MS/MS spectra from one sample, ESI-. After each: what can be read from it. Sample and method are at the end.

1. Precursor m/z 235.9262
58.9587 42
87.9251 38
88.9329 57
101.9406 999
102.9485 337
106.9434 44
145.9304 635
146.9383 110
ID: Reads as inorganic or metal-containing ion. (p = 0.80). Eluted at 0.5 min. Collision energy 35.

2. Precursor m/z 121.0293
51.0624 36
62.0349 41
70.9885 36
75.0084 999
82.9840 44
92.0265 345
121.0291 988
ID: The ion is C7H5O2-. This scan alone may not settle the call. Eluted at 0.5 min. Collision energy 35.

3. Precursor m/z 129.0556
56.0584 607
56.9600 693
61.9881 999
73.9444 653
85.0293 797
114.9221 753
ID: Tentative composition C6H9O3-. This scan alone may not settle the call. Some main peaks are unassigned, so the spectrum may be mixed. Eluted at 0.5 min. Collision energy 35.

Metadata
Species: Homo sapiens
Acquired on: Thermo Fusion Tribrid Orbitrap
Preparation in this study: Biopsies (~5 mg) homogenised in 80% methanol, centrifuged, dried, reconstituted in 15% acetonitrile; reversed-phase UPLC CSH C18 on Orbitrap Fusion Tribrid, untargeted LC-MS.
Sample metadata: clinical group: non-IBD control; material: colon biopsy; treatment: none (non-IBD control); sample source: Biopsy; factor: Control
Data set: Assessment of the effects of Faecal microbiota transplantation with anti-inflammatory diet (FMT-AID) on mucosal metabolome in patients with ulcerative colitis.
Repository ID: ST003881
